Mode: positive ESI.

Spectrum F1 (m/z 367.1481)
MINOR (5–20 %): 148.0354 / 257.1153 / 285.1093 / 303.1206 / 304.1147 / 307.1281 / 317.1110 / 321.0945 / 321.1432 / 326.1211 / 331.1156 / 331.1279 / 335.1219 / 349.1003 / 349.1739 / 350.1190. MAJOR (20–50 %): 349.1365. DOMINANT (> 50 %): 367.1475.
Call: Tentative composition C17H23N2O7+. RT = 2.5 min.
Peaks:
m/z 257.1153 C16H17O3+
m/z 304.1147 C16H18NO5+ (CH5NO2 lost)
m/z 317.1110 C16H17N2O5+ (CH6O2 lost)
m/z 321.0945 C16H17O7+ (CH6N2 lost)
m/z 326.1211 C15H20NO7+ (C2H3N lost)
m/z 335.1219 C16H19N2O6+ (CH4O lost)
m/z 349.1365 C17H21N2O6+ (H2O lost)
m/z 367.1475 C17H23N2O7+ precursor

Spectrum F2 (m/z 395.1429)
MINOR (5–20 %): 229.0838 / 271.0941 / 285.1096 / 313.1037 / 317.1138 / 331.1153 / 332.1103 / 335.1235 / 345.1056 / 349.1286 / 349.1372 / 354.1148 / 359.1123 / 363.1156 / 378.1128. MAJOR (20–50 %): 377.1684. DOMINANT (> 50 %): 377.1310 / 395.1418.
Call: Tentative composition C18H23N2O8+. This scan alone may not settle the call. RT = 2.5 min.
Peaks:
m/z 229.0838 C14H13O3+
m/z 271.0941 C16H15O4+
m/z 285.1096 C17H17O4+
m/z 332.1103 C17H18NO6+ (CH5NO2 lost)
m/z 345.1056 C17H17N2O6+ (CH6O2 lost)
m/z 349.1372 C17H21N2O6+ (CH2O2 lost)
m/z 354.1148 C16H20NO8+ (C2H3N lost)
m/z 363.1156 C17H19N2O7+ (CH4O lost)
m/z 377.1310 C18H21N2O7+ (H2O lost)
m/z 395.1418 C18H23N2O8+ precursor

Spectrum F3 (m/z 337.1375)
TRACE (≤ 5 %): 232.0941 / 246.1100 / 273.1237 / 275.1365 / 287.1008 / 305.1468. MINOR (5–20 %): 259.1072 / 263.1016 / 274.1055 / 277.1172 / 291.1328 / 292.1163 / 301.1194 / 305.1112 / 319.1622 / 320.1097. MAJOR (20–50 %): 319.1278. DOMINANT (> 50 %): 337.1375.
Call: Tentative composition C16H21N2O6+. RT = 2.6 min.
Peaks:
m/z 232.0941 C13H14NO3+
m/z 246.1100 C14H16NO3+ (C2H5NO3 lost)
m/z 263.1016 C13H15N2O4+ (C3H6O2 lost)
m/z 274.1055 C15H16NO4+ (CH5NO2 lost)
m/z 275.1365 C15H19N2O3+ (CH2O3 lost)
m/z 287.1008 C15H15N2O4+ (CH6O2 lost)
m/z 292.1163 C15H18NO5+ (CH3NO lost)
m/z 305.1112 C15H17N2O5+ (CH4O lost)
m/z 320.1097 C16H18NO6+ (NH3 lost)
m/z 337.1375 C16H21N2O6+ precursor

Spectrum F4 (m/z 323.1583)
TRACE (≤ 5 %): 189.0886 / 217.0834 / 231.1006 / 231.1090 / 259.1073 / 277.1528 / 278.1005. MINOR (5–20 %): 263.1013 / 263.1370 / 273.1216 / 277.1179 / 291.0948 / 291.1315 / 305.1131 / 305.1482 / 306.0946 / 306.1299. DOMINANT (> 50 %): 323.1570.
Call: Tentative composition C16H23N2O5+. RT = 2.6 min.
Peaks:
m/z 189.0886 C12H13O2+
m/z 217.0834 C13H13O3+
m/z 231.1006 C14H15O3+ (C2H8N2O2 lost)
m/z 263.1013 C13H15N2O4+ (C3H8O lost)
m/z 263.1370 C14H19N2O3+ (C2H4O2 lost)
m/z 273.1216 C15H17N2O3+ (CH6O2 lost)
m/z 277.1528 C15H21N2O3+ (CH2O2 lost)
m/z 278.1005 C14H16NO5+ (C2H7N lost)
m/z 291.1315 C15H19N2O4+ (CH4O lost)
m/z 305.1482 C16H21N2O4+ (H2O lost)
m/z 323.1570 C16H23N2O5+ precursor

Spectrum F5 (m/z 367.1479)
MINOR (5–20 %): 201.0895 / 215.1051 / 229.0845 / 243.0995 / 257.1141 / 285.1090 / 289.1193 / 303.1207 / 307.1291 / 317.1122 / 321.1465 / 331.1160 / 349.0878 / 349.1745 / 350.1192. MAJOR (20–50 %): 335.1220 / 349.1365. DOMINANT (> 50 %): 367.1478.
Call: Tentative composition C17H23N2O7+. This scan alone may not settle the call. RT = 2.6 min.
Peaks:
m/z 201.0895 C13H13O2+
m/z 215.1051 C14H15O2+
m/z 229.0845 C14H13O3+
m/z 243.0995 C15H15O3+
m/z 335.1220 C16H19N2O6+ (CH4O lost)
m/z 349.1365 C17H21N2O6+ (H2O lost)
m/z 367.1478 C17H23N2O7+ precursor

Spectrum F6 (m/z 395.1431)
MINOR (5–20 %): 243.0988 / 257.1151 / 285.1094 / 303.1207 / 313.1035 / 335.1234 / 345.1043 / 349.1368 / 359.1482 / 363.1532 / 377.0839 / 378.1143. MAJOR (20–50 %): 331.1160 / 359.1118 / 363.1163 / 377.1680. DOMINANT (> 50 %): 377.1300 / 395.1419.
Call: Tentative composition C18H23N2O8+. This scan alone may not settle the call. RT = 2.7 min

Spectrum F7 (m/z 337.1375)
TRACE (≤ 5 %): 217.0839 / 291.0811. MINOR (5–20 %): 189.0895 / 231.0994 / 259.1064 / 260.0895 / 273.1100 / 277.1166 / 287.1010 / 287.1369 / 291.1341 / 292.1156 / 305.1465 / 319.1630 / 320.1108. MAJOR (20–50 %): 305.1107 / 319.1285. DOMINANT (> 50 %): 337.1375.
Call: Tentative composition C16H21N2O6+. RT = 2.7 min.
Peaks:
m/z 189.0895 C12H13O2+
m/z 217.0839 C13H13O3+
m/z 231.0994 C14H15O3+
m/z 259.1064 C14H15N2O3+ (C2H6O3 lost)
m/z 260.0895 C14H14NO4+ (C2H7NO2 lost)
m/z 277.1166 C14H17N2O4+ (C2H4O2 lost)
m/z 287.1010 C15H15N2O4+ (CH6O2 lost)
m/z 292.1156 C15H18NO5+ (CH3NO lost)
m/z 305.1107 C15H17N2O5+ (CH4O lost)
m/z 320.1108 C16H18NO6+ (NH3 lost)
m/z 337.1375 C16H21N2O6+ precursor

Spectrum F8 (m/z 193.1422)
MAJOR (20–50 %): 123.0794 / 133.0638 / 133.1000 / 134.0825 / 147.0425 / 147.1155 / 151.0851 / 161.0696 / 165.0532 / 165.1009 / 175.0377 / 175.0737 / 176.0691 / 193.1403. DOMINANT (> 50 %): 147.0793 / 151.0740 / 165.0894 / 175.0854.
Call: Tentative composition C9H21O4+. May be an in-source fragment. RT = 2.7 min

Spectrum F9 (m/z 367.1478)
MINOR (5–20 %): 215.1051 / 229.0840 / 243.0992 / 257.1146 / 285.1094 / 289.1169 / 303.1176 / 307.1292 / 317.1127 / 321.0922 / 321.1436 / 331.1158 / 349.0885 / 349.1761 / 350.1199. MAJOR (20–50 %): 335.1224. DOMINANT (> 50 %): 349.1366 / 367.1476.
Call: Likely formula C17H22N2O7 ([M+H]+, ion C17H23N2O7+). This scan alone may not settle the call. RT = 2.9 min.
Peaks:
m/z 215.1051 C14H15O2+
m/z 229.0840 C14H13O3+
m/z 243.0992 C15H15O3+
m/z 257.1146 C16H17O3+
m/z 289.1169 C15H17N2O4+ (C2H6O3 lost)
m/z 349.1366 C17H21N2O6+ (H2O lost)
m/z 350.1199 C17H20NO7+ (NH3 lost)
m/z 367.1476 C17H23N2O7+ precursor

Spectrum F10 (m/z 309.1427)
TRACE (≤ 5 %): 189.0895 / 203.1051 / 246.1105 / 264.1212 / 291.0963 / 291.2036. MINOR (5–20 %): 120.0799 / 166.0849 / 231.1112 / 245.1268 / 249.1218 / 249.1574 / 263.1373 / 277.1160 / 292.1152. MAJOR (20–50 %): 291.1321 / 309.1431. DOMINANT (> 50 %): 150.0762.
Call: Ion formula C15H21N2O5+; adduct and structure open. This scan alone may not settle the call. RT = 2.9 min

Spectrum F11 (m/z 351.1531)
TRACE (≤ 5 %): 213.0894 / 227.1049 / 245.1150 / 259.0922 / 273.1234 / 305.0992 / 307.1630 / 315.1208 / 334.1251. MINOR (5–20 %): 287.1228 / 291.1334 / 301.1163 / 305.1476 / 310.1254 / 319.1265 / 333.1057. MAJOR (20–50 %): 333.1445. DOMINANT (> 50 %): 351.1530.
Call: Tentative composition C17H23N2O6+. RT = 2.9 min.
Peaks:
m/z 213.0894 C14H13O2+
m/z 227.1049 C15H15O2+
m/z 245.1150 C15H17O3+
m/z 301.1163 C16H17N2O4+ (CH6O2 lost)
m/z 305.0992 C16H17O6+ (CH6N2 lost)
m/z 305.1476 C16H21N2O4+ (CH2O2 lost)
m/z 307.1630 C16H23N2O4+ (CO2 lost)
m/z 310.1254 C15H20NO6+ (C2H3N lost)
m/z 319.1265 C16H19N2O5+ (CH4O lost)
m/z 334.1251 C17H20NO6+ (NH3 lost)
m/z 351.1530 C17H23N2O6+ precursor

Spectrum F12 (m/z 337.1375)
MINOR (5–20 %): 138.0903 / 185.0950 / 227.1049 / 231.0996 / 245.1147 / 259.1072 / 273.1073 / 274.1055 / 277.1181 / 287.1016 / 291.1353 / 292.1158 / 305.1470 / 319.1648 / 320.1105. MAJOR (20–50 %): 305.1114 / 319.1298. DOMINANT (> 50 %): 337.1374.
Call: Likely formula C16H20N2O6 ([M+H]+, ion C16H21N2O6+). RT = 3.0 min.
Peaks:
m/z 138.0903 C8H12NO+
m/z 185.0950 C13H13O+
m/z 227.1049 C15H15O2+
m/z 231.0996 C14H15O3+
m/z 245.1147 C15H17O3+ (CH4N2O3 lost)
m/z 274.1055 C15H16NO4+ (CH5NO2 lost)
m/z 292.1158 C15H18NO5+ (CH3NO lost)
m/z 305.1114 C15H17N2O5+ (CH4O lost)
m/z 320.1105 C16H18NO6+ (NH3 lost)
m/z 337.1374 C16H21N2O6+ precursor

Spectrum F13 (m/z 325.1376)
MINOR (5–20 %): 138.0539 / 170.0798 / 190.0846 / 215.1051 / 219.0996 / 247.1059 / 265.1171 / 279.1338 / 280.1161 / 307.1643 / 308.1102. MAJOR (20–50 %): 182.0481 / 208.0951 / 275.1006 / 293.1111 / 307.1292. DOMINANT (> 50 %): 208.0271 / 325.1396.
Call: Precursor loses NH3 to 308.1102, CH4O to 293.1111, CH3NO to 280.1161, C2H4O2 to 265.1171. Small ions: 170.0798 C8H12NO3+, 138.0539 C7H8NO2+. RT = 3.0 min

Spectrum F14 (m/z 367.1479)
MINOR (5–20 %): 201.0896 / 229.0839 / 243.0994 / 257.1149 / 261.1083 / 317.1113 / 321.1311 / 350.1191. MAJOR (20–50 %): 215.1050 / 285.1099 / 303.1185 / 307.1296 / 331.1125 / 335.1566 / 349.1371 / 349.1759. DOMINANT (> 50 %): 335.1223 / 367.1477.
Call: Ion formula C17H23N2O7+; adduct and structure open. This scan alone may not settle the call. RT = 3.1 min

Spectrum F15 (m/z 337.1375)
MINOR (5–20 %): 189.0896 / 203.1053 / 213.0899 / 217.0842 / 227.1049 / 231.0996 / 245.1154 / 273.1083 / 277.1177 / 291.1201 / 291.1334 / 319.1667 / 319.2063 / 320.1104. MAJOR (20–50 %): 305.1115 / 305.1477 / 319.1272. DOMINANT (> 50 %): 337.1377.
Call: Ion formula C16H21N2O6+; adduct and structure open. This scan alone may not settle the call. RT = 3.1 min.
Peaks:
m/z 189.0896 C12H13O2+
m/z 203.1053 C13H15O2+
m/z 213.0899 C14H13O2+
m/z 217.0842 C13H13O3+
m/z 227.1049 C15H15O2+
m/z 231.0996 C14H15O3+
m/z 245.1154 C15H17O3+ (CH4N2O3 lost)
m/z 305.1115 C15H17N2O5+ (CH4O lost)
m/z 319.1272 C16H19N2O5+ (H2O lost)
m/z 320.1104 C16H18NO6+ (NH3 lost)
m/z 337.1377 C16H21N2O6+ precursor

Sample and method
Listed for the study as a whole: Synechococcus, environmental samples
MS platform: Orbitrap Fusion
Preparation in this study: Solid-phase extraction (PPL) of marine DOM; LC-MS/MS in positive mode on an Orbitrap Fusion.
Sample: method: positive mode MS2, Orbitrap Fusion; material: marine DOM (PPL extract)
Project: DOM Interlab-LCMS 2021 - lab20
